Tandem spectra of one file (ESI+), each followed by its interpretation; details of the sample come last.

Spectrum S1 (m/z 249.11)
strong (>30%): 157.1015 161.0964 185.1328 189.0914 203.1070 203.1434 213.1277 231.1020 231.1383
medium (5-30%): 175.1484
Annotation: No annotation. Retention 1998 s.

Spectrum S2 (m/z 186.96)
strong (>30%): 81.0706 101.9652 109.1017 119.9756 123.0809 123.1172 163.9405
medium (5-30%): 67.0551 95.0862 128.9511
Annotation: Unknown. Retention 1998 s.

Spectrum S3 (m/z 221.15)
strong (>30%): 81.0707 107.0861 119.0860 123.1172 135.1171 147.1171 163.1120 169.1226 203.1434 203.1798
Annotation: Small ions: 123.1172 C9H15+, 81.0707 C6H9+. Retention 1998 s.

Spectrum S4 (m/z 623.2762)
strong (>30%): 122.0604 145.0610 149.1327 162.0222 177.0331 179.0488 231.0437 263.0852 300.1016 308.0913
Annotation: Small ions: 145.0610 C5H9N2O3+, 122.0604 C7H8NO+. Retention 1999 s.

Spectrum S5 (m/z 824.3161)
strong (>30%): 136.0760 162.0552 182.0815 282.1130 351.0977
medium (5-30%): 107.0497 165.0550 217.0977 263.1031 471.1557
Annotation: Small ions: 107.0497 C7H7O+. Retention 1999 s.

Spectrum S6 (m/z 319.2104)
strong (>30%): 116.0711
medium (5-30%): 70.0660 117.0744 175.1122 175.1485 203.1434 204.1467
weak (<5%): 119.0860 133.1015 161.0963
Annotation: Small ions: 116.0711 C5H10NO2+, 70.0660 C4H8N+. Retention 2000 s.

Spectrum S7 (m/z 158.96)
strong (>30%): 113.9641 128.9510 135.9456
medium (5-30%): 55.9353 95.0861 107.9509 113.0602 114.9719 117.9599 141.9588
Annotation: Not annotated. Retention 2001 s.

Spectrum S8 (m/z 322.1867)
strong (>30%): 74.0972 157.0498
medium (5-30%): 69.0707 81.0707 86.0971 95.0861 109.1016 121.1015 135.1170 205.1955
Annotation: Small ions: 121.1015 C9H13+, 109.1016 C8H13+, 95.0861 C7H11+, 86.0971 C5H12N+, 81.0707 C6H9+, 74.0972 C4H12N+, 69.0707 C5H9+. Retention 2001 s.

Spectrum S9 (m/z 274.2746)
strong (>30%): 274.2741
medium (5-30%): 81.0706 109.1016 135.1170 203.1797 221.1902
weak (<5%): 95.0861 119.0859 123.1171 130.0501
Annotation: Not annotated. Retention 2001 s.

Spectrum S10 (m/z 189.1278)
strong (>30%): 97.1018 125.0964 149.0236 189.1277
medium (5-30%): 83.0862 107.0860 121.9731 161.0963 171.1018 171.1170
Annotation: Small ions: 171.1170 C13H15+, 107.0860 C8H11+, 97.1018 C7H13+, 83.0862 C6H11+. Retention 2003 s.

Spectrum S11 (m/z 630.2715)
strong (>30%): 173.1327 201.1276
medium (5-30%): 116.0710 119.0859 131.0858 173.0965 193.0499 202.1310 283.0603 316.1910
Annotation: Small ions: 173.1327 C13H17+, 131.0858 C10H11+, 119.0859 C9H11+, 116.0710 C5H10NO2+. Retention 2004 s.

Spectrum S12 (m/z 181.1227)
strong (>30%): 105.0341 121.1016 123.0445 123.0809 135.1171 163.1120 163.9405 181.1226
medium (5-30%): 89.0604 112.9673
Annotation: Small ions: 123.0809 C8H11O+, 123.0445 C7H7O2+, 121.1016 C9H13+, 89.0604 C4H9O2+. Retention 2004 s.

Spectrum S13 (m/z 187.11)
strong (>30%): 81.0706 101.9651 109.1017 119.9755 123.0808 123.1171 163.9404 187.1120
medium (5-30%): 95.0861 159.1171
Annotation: Small ions: 123.1171 C9H15+, 123.0808 C8H11O+, 109.1017 C8H13+, 95.0861 C7H11+, 81.0706 C6H9+. Retention 2004 s.

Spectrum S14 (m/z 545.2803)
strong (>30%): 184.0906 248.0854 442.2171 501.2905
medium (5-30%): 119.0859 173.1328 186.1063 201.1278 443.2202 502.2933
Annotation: Small ions: 173.1328 C13H17+, 119.0859 C9H11+. Retention 2007 s.

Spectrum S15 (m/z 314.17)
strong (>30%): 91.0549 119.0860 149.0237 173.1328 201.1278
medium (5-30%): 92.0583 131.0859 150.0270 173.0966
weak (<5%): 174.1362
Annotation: Small ions: 173.1328 C13H17+, 131.0859 C10H11+, 119.0860 C9H11+, 91.0549 C7H7+. Retention 2009 s.

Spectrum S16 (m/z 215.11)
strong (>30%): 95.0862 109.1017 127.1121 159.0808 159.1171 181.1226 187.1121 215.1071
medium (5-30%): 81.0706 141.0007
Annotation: Small ions: 127.1121 C8H15O+, 109.1017 C8H13+, 95.0862 C7H11+, 81.0706 C6H9+. Retention 2010 s.

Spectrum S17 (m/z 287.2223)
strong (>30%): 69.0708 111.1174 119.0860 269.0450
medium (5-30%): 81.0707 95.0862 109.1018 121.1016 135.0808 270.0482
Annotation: Small ions: 111.1174 C8H15+, 109.1018 C8H13+, 95.0862 C7H11+, 81.0707 C6H9+, 69.0708 C5H9+. Retention 2010 s.

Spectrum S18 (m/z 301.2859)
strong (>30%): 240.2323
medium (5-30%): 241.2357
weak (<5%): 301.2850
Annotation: No confident match or formula. Retention 2011 s.

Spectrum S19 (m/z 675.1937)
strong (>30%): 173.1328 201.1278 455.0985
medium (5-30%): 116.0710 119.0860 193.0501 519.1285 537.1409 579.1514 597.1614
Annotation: Small ions: 173.1328 C13H17+, 119.0860 C9H11+, 116.0710 C5H10NO2+. Retention 2013 s.

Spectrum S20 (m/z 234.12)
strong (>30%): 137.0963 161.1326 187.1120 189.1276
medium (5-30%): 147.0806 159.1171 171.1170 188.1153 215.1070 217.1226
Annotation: Best ion formula, uncertain: C14H17O3+. The selected precursor is its M+1 isotope peak. Retention 2013 s.

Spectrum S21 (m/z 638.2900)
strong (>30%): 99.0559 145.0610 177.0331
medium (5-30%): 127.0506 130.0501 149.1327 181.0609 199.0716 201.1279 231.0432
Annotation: Small ions: 145.0610 C5H9N2O3+, 130.0501 C5H8NO3+, 127.0506 C5H7N2O2+, 99.0559 C4H7N2O+. Retention 2014 s.

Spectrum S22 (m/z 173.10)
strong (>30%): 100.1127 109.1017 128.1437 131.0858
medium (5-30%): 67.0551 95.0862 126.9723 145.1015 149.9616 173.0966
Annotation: Small ions: 109.1017 C8H13+, 100.1127 C6H14N+, 95.0862 C7H11+, 67.0551 C5H7+. Retention 2014 s.

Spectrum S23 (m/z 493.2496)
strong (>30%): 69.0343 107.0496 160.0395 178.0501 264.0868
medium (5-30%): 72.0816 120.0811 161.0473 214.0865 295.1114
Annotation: Small ions: 120.0811 C8H10N+, 107.0496 C7H7O+, 72.0816 C4H10N+, 69.0343 C4H5O+. Retention 2015 s.

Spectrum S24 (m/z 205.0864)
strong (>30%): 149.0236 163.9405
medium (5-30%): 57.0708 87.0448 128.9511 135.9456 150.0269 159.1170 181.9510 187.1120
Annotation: Small ions: 87.0448 C4H7O2+, 57.0708 C4H9+. Retention 2016 s.

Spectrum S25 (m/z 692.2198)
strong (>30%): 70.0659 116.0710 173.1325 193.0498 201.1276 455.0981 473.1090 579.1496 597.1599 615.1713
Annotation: Small ions: 173.1325 C13H17+, 116.0710 C5H10NO2+, 70.0659 C4H8N+. Retention 2016 s.

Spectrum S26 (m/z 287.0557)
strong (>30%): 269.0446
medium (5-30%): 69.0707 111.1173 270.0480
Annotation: Small ions: 69.0707 C5H9+. Retention 2017 s.

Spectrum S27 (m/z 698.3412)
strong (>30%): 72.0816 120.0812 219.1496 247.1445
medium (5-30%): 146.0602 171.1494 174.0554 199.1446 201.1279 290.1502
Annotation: Small ions: 120.0812 C8H10N+, 72.0816 C4H10N+. Retention 2018 s.

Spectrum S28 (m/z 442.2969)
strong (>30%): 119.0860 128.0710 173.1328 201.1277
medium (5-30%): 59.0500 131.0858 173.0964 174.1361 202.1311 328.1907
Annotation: Small ions: 173.1328 C13H17+, 131.0858 C10H11+, 128.0710 C6H10NO2+, 119.0860 C9H11+, 59.0500 C3H7O+. Retention 2024 s.

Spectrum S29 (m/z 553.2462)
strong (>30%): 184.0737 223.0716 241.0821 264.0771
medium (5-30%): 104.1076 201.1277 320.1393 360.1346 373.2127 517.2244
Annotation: Small ions: 104.1076 C5H14NO+. Retention 2025 s.

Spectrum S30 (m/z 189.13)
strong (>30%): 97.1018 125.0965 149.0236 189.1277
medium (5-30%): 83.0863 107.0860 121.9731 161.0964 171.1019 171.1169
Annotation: Small ions: 97.1018 C7H13+, 83.0863 C6H11+. Retention 2025 s.

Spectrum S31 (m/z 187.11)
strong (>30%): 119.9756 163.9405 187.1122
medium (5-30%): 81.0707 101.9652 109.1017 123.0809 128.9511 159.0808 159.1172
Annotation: Small ions: 123.0809 C8H11O+, 109.1017 C8H13+, 81.0707 C6H9+. Retention 2026 s.

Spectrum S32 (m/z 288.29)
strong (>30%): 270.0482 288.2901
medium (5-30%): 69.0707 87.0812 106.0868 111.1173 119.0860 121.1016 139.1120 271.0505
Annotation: Small ions: 106.0868 C4H12NO2+, 87.0812 C5H11O+, 69.0707 C5H9+. Retention 2027 s.

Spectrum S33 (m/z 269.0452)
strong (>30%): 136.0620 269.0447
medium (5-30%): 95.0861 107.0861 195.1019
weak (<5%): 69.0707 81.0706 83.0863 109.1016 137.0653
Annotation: Unassigned. Retention 2027 s.

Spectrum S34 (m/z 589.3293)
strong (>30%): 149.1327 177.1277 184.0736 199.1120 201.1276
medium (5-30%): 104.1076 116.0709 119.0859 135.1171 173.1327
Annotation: Small ions: 173.1327 C13H17+, 119.0859 C9H11+, 116.0709 C5H10NO2+, 104.1076 C5H14NO+. Retention 2027 s.

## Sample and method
Organism: Aspergillus aculeatus
Mass spectrometer: Q Exactive
Study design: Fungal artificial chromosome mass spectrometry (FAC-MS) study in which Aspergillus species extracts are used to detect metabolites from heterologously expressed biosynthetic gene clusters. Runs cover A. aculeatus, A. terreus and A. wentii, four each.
Data set: FAC-MS A terreus
Keywords: FAC-MS
